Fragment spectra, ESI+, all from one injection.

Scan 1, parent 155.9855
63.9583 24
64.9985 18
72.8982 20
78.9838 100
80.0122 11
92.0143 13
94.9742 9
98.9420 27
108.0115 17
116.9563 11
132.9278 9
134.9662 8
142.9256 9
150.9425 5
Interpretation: Reads as inorganic or metal-containing ion. RT 2.7 min.

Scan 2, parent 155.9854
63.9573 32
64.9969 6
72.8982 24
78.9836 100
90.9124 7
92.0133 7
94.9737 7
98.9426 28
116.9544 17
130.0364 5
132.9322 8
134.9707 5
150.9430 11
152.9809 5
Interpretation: Reads as inorganic or metal-containing ion. RT 2.4 min.

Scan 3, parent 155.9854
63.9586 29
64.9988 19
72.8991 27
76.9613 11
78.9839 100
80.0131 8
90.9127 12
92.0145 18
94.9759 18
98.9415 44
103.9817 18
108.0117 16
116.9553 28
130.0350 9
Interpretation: Reads as inorganic or metal-containing ion. RT 2.6 min.

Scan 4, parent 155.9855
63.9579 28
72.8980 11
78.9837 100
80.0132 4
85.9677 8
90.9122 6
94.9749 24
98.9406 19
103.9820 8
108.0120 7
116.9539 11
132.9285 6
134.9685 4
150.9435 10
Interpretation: Reads as inorganic or metal-containing ion. RT 2.4 min.

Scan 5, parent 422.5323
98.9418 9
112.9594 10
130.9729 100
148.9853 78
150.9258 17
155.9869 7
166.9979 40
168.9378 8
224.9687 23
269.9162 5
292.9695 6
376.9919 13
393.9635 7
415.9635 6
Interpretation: Reads as inorganic or metal-containing ion. RT 2.9 min.

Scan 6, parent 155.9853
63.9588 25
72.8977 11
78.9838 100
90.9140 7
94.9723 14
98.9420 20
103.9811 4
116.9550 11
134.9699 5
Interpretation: Reads as inorganic or metal-containing ion. RT 2.6 min.

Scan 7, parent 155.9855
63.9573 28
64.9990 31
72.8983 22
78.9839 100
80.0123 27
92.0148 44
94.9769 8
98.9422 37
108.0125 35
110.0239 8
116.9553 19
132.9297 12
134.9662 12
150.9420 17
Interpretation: Reads as inorganic or metal-containing ion. RT 2.6 min.

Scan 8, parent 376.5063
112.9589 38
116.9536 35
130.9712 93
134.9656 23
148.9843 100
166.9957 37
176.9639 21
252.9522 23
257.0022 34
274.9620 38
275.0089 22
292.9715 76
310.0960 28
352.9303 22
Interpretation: Reads as inorganic or metal-containing ion. RT 2.9 min.

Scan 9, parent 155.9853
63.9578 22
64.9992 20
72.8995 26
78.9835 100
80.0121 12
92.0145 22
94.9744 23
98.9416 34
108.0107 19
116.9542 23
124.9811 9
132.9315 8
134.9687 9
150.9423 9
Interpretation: Reads as inorganic or metal-containing ion. RT 2.6 min.

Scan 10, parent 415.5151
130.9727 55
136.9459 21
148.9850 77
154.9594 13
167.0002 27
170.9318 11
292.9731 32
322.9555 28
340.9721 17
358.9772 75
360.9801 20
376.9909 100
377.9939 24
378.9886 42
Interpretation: Reads as inorganic or metal-containing ion. RT 2.9 min.

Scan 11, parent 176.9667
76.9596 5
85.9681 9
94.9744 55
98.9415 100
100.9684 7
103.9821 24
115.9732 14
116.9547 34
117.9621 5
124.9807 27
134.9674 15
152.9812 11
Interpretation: Reads as inorganic or metal-containing ion. RT 2.9 min.

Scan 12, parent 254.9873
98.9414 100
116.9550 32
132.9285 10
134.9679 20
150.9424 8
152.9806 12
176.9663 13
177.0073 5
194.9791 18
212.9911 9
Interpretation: Reads as inorganic or metal-containing ion. RT 2.7 min.

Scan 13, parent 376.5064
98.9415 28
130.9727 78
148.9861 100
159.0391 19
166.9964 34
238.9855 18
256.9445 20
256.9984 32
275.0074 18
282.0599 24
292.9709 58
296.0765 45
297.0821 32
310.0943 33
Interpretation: Reads as inorganic or metal-containing ion. This scan alone may not settle the call. RT 3.0 min.

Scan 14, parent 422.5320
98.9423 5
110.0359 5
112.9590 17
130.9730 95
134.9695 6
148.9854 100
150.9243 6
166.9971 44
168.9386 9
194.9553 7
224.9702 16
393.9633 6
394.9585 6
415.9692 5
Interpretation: Reads as inorganic or metal-containing ion. RT 3.0 min.

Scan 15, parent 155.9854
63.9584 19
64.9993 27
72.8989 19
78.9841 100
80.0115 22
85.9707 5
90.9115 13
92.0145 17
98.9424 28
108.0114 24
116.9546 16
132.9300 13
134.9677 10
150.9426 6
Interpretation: Reads as inorganic or metal-containing ion. RT 2.5 min.

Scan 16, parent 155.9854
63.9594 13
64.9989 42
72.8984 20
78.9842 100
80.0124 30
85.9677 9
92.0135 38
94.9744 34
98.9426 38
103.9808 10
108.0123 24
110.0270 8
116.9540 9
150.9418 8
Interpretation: Reads as inorganic or metal-containing ion. RT 2.8 min.

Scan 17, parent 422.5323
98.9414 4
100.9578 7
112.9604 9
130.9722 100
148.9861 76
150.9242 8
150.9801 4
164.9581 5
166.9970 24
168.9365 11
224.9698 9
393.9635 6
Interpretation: Reads as inorganic or metal-containing ion. RT 3.0 min.

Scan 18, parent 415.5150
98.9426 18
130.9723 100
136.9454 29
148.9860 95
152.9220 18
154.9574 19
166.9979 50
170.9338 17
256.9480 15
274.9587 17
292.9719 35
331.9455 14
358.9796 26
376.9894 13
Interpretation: Reads as inorganic or metal-containing ion. RT 2.9 min.

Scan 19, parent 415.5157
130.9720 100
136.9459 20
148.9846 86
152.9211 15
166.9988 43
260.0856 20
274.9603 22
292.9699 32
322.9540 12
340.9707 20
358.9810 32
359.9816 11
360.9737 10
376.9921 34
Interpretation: Reads as inorganic or metal-containing ion. RT 2.9 min.

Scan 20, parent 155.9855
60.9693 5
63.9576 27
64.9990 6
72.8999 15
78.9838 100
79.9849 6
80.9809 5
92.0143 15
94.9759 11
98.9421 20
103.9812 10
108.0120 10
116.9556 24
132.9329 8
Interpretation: Reads as inorganic or metal-containing ion. RT 2.7 min.

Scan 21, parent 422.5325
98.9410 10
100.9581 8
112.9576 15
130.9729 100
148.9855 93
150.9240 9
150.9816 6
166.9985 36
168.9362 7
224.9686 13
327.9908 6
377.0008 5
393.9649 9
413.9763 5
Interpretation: Reads as inorganic or metal-containing ion. RT 2.9 min.

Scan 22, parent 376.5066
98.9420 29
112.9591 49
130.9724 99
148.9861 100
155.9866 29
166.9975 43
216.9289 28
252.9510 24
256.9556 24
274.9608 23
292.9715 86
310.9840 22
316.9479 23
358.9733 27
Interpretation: Reads as inorganic or metal-containing ion. RT 2.9 min.

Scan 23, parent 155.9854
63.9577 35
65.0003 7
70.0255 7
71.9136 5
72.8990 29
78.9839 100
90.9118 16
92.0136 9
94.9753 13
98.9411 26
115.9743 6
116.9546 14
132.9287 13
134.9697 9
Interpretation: Reads as inorganic or metal-containing ion. RT 2.4 min.

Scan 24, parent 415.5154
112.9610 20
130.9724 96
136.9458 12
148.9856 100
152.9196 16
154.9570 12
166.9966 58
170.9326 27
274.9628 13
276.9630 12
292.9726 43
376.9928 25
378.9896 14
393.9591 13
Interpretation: Reads as inorganic or metal-containing ion. RT 3.0 min.

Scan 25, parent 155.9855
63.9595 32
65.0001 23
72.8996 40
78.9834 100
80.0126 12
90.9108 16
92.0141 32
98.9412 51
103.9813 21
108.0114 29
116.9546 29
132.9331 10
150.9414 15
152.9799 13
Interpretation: Reads as inorganic or metal-containing ion. RT 2.8 min.

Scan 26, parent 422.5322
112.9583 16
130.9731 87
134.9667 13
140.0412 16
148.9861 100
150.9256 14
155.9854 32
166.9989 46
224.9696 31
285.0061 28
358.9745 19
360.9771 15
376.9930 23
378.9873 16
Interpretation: Reads as inorganic or metal-containing ion. This scan alone may not settle the call. RT 2.7 min.

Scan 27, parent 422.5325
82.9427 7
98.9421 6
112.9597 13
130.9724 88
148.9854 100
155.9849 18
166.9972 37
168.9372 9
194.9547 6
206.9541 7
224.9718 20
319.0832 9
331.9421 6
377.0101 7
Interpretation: Reads as inorganic or metal-containing ion. RT 2.7 min.

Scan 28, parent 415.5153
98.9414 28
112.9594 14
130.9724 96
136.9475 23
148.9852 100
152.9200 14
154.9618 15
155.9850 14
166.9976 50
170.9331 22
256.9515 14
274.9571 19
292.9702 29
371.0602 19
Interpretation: Reads as inorganic or metal-containing ion. RT 2.7 min.

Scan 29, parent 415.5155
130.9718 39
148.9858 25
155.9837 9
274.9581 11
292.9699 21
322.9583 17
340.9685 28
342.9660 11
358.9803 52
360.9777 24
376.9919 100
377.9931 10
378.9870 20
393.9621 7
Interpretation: Reads as inorganic or metal-containing ion. RT 2.7 min.

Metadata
Mass spectrometer: impact HD
Run type: pooled QC
Project: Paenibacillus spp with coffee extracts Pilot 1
